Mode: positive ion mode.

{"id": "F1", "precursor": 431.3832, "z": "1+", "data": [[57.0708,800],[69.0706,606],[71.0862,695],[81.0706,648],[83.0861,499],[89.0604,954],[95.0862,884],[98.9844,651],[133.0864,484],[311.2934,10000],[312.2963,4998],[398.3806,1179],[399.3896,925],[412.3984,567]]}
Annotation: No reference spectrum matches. Formula: undetermined. Fragments with one fitting formula: 95.0862 C7H11+, 89.0604 C4H9O2+, 81.0706 C6H9+, 71.0862 C5H11+, 69.0706 C5H9+. RT 1005 s. CE 30.

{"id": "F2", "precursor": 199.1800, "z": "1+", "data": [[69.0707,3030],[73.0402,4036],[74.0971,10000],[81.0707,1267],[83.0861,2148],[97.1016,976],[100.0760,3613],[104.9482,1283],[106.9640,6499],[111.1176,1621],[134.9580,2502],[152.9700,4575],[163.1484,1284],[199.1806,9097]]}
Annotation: C11H23N2O+; most likely C11H22N2O as [M+H]+. No structure assigned. Confidence 0.89. RT 1005 s. CE 30.
Peaks: 69.0707 = C5H9+ loss of C6H14N2O; 73.0402 = C2H5N2O+ loss of C9H18; 74.0971 = C4H12N+ loss of C7H11NO; 81.0707 = C6H9+ loss of C5H14N2O; 83.0861 = C6H11+ loss of C5H12N2O; 97.1016 = C7H13+ loss of C4H10N2O; 100.0760 = C5H10NO+ loss of C6H13N; 111.1176 = C8H15+ loss of C3H8N2O; 199.1806 = C11H23N2O+ (precursor)
Structure candidates for C11H22N2O [M+H]+, most likely first: 3-cyclohexyl-1,1-diethylurea, CCN(CC)C(=O)NC1CCCCC1, p=0.10; not listed, p=0.90

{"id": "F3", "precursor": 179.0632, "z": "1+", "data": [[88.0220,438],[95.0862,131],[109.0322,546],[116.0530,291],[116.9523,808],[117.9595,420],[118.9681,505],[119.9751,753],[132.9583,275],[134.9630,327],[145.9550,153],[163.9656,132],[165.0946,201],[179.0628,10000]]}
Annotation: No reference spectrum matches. Formula: undetermined. RT 1005 s. CE 30.

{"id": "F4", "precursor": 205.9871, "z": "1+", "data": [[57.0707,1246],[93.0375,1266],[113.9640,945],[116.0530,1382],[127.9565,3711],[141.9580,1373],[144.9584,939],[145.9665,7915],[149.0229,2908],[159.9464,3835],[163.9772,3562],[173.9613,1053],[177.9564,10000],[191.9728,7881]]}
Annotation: Likely inorganic or metal-containing ion. Confidence 0.80. RT 1006 s. CE 30.

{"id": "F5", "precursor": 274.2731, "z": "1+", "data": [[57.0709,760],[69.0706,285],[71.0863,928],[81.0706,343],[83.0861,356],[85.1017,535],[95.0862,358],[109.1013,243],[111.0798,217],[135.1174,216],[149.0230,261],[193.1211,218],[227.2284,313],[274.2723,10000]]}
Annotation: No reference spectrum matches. Formula: undetermined. Fragments with one fitting formula: 85.1017 C6H13+, 71.0863 C5H11+, 69.0706 C5H9+. RT 1006 s. CE 30.

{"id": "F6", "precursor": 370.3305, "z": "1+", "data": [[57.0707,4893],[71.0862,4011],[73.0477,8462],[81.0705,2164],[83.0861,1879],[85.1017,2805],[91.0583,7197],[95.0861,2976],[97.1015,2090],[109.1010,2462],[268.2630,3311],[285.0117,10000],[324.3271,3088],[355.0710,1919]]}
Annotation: Ion formula probably C22H44NO3+. RT 1006 s. CE 30.

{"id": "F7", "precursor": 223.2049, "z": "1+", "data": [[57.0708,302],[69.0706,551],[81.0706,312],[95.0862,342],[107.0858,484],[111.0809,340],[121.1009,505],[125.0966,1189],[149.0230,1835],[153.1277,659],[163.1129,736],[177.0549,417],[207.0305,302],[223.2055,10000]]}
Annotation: C15H27O+; most likely C15H26O as [M+H]+. No structure assigned. Confidence 0.95. RT 1007 s. CE 30.
Peaks: 57.0708 = C4H9+ loss of C11H18O; 69.0706 = C5H9+ loss of C10H18O; 81.0706 = C6H9+ loss of C9H18O; 95.0862 = C7H11+ loss of C8H16O; 107.0858 = C8H11+ loss of C7H16O; 111.0809 = C7H11O+ loss of C8H16; 121.1009 = C9H13+ loss of C6H14O; 125.0966 = C8H13O+ loss of C7H14; 153.1277 = C10H17O+ loss of C5H10; 223.2055 = C15H27O+ (precursor)

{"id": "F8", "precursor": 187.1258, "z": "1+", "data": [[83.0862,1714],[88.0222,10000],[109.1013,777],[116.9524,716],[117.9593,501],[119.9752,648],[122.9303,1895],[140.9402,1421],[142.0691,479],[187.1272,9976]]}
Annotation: Tentatively 3-cyclohexyl-1,1-dimethylthiourea, CN(C)C(=S)NC1CCCCC1 (C9H18N2S, [M+H]+). Confidence 0.62. RT 1007 s. CE 30.
Peaks: 83.0862 = C6H11+ loss of C3H8N2S; 88.0222 = C3H6NS+ loss of C6H13N; 109.1013 = C8H13+ loss of CH6N2S; 142.0691 = C7H12NS+ loss of C2H7N; 187.1272 = C9H19N2S+ (precursor)
Structure candidates for C9H18N2S [M+H]+, most likely first: 3-cyclohexyl-1,1-dimethylthiourea, CN(C)C(=S)NC1CCCCC1, p=0.62; not listed, p=0.38

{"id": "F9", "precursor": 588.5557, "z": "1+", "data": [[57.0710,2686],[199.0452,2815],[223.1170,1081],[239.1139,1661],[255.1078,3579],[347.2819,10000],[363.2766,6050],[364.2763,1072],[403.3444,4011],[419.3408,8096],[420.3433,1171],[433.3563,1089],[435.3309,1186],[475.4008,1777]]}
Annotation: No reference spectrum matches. Formula: undetermined. RT 1007 s. CE 30.

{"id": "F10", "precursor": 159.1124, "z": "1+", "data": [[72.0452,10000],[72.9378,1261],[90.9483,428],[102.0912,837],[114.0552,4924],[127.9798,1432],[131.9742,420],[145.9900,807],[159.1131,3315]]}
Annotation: Tentatively N,N-dimethylmorpholine-4-carboxamide, CN(C)C(=O)N1CCOCC1 (C7H14N2O2, [M+H]+). Confidence 0.55. RT 1008 s. CE 30.
Peaks: 72.0452 = C3H6NO+ loss of C4H9NO; 102.0912 = C5H12NO+ loss of C2H3NO; 114.0552 = C5H8NO2+ loss of C2H7N; 159.1131 = C7H15N2O2+ (precursor)
Structure candidates for C7H14N2O2 [M+H]+, most likely first: N,N-dimethylmorpholine-4-carboxamide, CN(C)C(=O)N1CCOCC1, p=0.55; not listed, p=0.45

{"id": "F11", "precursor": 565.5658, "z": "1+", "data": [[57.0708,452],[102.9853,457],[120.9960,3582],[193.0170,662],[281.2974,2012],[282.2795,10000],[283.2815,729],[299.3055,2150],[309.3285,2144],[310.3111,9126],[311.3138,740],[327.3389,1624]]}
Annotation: Likely N-[2-(hexadecanoylamino)ethyl]octadecanamide, CCCCCCCCCCCCCCCCCC(=O)NCCNC(=O)CCCCCCCCCCCCCCC or a close isomer (C36H72N2O2, [M+H]+). Confidence 0.72. RT 1008 s. CE 30.
Peaks: 57.0708 = C4H9+; 282.2795 = C18H36NO+; 309.3285 = C20H41N2+; 310.3111 = C20H40NO+; 327.3389 = C20H43N2O+
Structure candidates for C36H72N2O2 [M+H]+, most likely first: N-[2-(hexadecanoylamino)ethyl]octadecanamide, CCCCCCCCCCCCCCCCCC(=O)NCCNC(=O)CCCCCCCCCCCCCCC, p=0.72; not listed, p=0.28

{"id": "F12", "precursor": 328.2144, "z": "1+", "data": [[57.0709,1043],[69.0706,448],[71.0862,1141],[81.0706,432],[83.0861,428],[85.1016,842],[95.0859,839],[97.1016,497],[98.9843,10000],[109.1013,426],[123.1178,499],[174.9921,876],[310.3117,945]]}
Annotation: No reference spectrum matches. Formula: undetermined. Fragments with one fitting formula: 95.0859 C7H11+, 85.1016 C6H13+, 71.0862 C5H11+. The spectrum may be mixed. RT 1010 s. CE 30.

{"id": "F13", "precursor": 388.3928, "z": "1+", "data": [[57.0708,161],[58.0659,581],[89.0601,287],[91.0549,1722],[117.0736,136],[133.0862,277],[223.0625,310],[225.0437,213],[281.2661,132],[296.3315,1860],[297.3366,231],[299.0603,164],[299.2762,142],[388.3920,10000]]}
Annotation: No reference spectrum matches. Formula: undetermined. Fragments with one fitting formula: 133.0862 C6H13O3+, 91.0549 C7H7+, 89.0601 C4H9O2+. RT 1010 s. CE 30.

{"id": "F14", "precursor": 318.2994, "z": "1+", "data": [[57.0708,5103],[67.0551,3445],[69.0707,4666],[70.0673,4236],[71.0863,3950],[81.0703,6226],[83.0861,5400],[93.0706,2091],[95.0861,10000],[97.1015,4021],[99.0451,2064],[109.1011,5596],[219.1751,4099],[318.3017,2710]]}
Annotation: C18H40NO3+; most likely C18H36O3 as [M+NH4]+. No structure assigned. Confidence 0.78. RT 1010 s. CE 30.
Peaks: 57.0708 = C4H9+; 67.0551 = C5H7+; 69.0707 = C5H9+; 71.0863 = C5H11+; 81.0703 = C6H9+; 83.0861 = C6H11+; 93.0706 = C7H9+; 95.0861 = C7H11+; 97.1015 = C7H13+; 99.0451 = C5H7O2+; 109.1011 = C8H13+; 318.3017 = C18H40NO3+ (precursor)

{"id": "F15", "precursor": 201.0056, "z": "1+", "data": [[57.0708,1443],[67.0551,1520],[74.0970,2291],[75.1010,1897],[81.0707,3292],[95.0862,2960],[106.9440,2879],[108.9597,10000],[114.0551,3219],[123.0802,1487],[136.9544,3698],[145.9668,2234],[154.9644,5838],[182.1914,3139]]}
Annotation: Likely metal adduct ion. Confidence 0.55. RT 1010 s. CE 30.

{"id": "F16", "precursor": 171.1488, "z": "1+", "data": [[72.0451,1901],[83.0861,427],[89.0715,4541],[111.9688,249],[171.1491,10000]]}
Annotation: Tentatively 3-Cyclohexyl-1,1-dimethylurea, CN(C)C(=O)NC1CCCCC1 (C9H18N2O, [M+H]+). Confidence 0.66. RT 1011 s. CE 30.
Peaks: 72.0451 = C3H6NO+ loss of C6H13N; 83.0861 = C6H11+ loss of C3H8N2O; 89.0715 = C3H9N2O+ loss of C6H10; 171.1491 = C9H19N2O+ (precursor)
Structure candidates for C9H18N2O [M+H]+, most likely first: 3-Cyclohexyl-1,1-dimethylurea, CN(C)C(=O)NC1CCCCC1, p=0.66; not listed, p=0.34

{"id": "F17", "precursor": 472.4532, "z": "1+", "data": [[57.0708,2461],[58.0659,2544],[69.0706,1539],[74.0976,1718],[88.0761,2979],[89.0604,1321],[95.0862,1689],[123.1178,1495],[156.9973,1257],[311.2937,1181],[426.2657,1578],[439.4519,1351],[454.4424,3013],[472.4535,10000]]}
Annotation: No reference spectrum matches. Formula: undetermined. Fragments with one fitting formula: 123.1178 C9H15+, 95.0862 C7H11+, 89.0604 C4H9O2+, 88.0761 C4H10NO+, 69.0706 C5H9+. RT 1011 s. CE 30.

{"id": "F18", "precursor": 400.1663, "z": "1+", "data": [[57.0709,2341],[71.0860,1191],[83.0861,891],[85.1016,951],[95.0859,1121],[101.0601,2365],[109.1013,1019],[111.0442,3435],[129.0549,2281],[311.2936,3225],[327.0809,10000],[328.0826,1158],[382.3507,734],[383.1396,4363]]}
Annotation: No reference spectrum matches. Formula: undetermined. Fragments with one fitting formula: 129.0549 C6H9O3+, 111.0442 C6H7O2+, 109.1013 C8H13+, 101.0601 C5H9O2+, 95.0859 C7H11+, 85.1016 C6H13+, 83.0861 C6H11+, 71.0860 C5H11+. RT 1012 s. CE 30.

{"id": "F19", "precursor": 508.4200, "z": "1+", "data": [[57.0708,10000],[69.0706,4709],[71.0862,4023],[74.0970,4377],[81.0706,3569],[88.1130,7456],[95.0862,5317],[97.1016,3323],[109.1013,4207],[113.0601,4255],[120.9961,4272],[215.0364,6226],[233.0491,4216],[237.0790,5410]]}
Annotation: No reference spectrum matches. Formula: undetermined. Fragments with one fitting formula: 113.0601 C6H9O2+, 109.1013 C8H13+, 97.1016 C7H13+, 95.0862 C7H11+, 81.0706 C6H9+, 74.0970 C4H12N+, 71.0862 C5H11+, 69.0706 C5H9+. RT 1012 s. CE 30.

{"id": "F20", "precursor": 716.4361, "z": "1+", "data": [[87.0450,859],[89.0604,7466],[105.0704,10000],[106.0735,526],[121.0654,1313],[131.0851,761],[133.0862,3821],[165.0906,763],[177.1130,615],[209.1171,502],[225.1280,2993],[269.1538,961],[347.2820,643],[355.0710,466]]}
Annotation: Ion formula probably C40H62NO10+. Confidence 0.57. RT 1012 s. CE 30.
Peaks: 87.0450 = C4H7O2+; 105.0704 = C8H9+; 121.0654 = C8H9O+; 131.0851 = C10H11+; 165.0906 = C10H13O2+; 209.1171 = C12H17O3+; 225.1280 = C16H17O+; 269.1538 = C18H21O2+

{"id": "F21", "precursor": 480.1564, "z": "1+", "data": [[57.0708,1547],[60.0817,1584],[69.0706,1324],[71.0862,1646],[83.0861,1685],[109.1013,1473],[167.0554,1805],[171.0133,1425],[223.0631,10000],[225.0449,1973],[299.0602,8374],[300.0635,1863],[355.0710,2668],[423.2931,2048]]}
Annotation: Likely siloxane background ion. Confidence 0.95. RT 1013 s. CE 30.

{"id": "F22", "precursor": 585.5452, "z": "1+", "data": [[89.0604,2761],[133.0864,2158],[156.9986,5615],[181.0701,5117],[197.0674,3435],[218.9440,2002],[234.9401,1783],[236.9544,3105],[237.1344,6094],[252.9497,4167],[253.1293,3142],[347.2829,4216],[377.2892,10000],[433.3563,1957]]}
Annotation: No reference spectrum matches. Formula: undetermined. Fragments with one fitting formula: 133.0864 C6H13O3+, 89.0604 C4H9O2+. RT 1013 s. CE 30.

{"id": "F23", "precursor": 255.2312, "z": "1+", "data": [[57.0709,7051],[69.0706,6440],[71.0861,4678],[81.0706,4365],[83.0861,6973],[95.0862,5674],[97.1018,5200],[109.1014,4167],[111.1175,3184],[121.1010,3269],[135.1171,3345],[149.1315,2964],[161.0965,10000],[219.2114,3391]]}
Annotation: The ion is C16H31O2+. Confidence 1.00. RT 1015 s. CE 30.
Peaks: 57.0709 = C4H9+ loss of C12H22O2; 69.0706 = C5H9+ loss of C11H22O2; 71.0861 = C5H11+ loss of C11H20O2; 81.0706 = C6H9+ loss of C10H22O2; 83.0861 = C6H11+ loss of C10H20O2; 95.0862 = C7H11+ loss of C9H20O2; 97.1018 = C7H13+ loss of C9H18O2; 109.1014 = C8H13+ loss of C8H18O2; 111.1175 = C8H15+ loss of C8H16O2; 121.1010 = C9H13+ loss of C7H18O2; 135.1171 = C10H15+ loss of C6H16O2; 219.2114 = C16H27+ loss of 2 H2O

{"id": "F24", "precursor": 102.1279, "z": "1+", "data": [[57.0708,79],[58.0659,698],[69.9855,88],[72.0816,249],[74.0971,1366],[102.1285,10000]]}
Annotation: [M+H]+ of C6H15N, probably Triethylamine, CCN(CC)CC. Class: Organonitrogen compounds. Confidence 0.78. RT 1015 s. CE 30.
Peaks: 57.0708 = C4H9+ loss of C2H7N; 58.0659 = C3H8N+ loss of C3H8; 72.0816 = C4H10N+ loss of C2H6; 74.0971 = C4H12N+ loss of C2H4; 102.1285 = C6H16N+ (precursor)
Structure candidates for C6H15N [M+H]+, most likely first: Triethylamine, CCN(CC)CC, p=0.78; not listed, p=0.22

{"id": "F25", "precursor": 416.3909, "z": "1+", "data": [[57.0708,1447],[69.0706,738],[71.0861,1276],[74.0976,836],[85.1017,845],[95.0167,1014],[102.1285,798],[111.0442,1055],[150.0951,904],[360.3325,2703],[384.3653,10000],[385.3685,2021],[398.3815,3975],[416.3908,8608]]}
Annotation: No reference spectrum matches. Formula: undetermined. Neutral losses: H2O to 398.3815. Fragments with one fitting formula: 111.0442 C6H7O2+, 102.1285 C6H16N+, 85.1017 C6H13+, 71.0861 C5H11+, 69.0706 C5H9+. RT 1015 s. CE 30.

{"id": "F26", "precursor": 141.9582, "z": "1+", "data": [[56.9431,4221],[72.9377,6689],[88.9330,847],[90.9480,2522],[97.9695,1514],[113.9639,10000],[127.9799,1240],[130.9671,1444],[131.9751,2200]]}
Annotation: Likely inorganic or metal-containing ion. Confidence 0.80. RT 1015 s. CE 30.

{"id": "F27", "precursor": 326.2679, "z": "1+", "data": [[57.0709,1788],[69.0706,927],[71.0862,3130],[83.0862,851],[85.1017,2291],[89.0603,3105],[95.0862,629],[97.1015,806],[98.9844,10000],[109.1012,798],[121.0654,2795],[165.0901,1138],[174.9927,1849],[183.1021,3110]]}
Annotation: C19H36NO3+; most likely C19H32O3 as [M+NH4]+. No structure assigned. Confidence 0.96. RT 1016 s. CE 30.
Peaks: 57.0709 = C4H9+; 69.0706 = C5H9+; 71.0862 = C5H11+; 83.0862 = C6H11+; 85.1017 = C6H13+; 95.0862 = C7H11+; 97.1015 = C7H13+; 109.1012 = C8H13+; 121.0654 = C8H9O+; 183.1021 = C10H15O3+ loss of C9H21N

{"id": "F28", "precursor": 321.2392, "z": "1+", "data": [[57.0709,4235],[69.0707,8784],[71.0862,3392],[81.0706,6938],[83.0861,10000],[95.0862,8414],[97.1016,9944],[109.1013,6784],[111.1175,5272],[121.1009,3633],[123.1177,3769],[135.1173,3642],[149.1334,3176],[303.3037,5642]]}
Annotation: Ion formula probably C18H34NaO3+. Confidence 0.50. RT 1017 s. CE 30.
Peaks: 57.0709 = C4H9+; 69.0707 = C5H9+; 71.0862 = C5H11+; 81.0706 = C6H9+; 83.0861 = C6H11+; 95.0862 = C7H11+; 97.1016 = C7H13+; 109.1013 = C8H13+; 111.1175 = C8H15+; 121.1009 = C9H13+; 123.1177 = C9H15+ loss of C9H19NaO3; 135.1173 = C10H15+ loss of C8H19NaO3; 149.1334 = C11H17+ loss of C7H17NaO3

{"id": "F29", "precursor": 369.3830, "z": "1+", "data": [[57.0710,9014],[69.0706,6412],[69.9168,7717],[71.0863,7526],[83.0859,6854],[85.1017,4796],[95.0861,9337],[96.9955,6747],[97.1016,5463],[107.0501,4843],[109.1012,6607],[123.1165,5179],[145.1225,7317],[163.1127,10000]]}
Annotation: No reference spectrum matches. Formula: undetermined. Fragments with one fitting formula: 163.1127 C11H15O+, 145.1225 C8H17O2+, 109.1012 C8H13+, 97.1016 C7H13+, 95.0861 C7H11+, 85.1017 C6H13+, 83.0859 C6H11+, 71.0863 C5H11+, 69.0706 C5H9+. RT 1017 s. CE 30.

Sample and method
Source: Homo sapiens
Instrument: Agilent 6545 QTOF
Preparation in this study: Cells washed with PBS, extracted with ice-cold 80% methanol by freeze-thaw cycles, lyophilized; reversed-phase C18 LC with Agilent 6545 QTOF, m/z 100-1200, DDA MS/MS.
This injection: strain: MDA-MB-231; material: breast cancer cells; genotype: control (empty vector); extract: 80% methanol; chromatography: Reversed phase; Agilent InfityLab Poroshell 120 SB-C18 (100 x 2.1mm, 2.7um)
Data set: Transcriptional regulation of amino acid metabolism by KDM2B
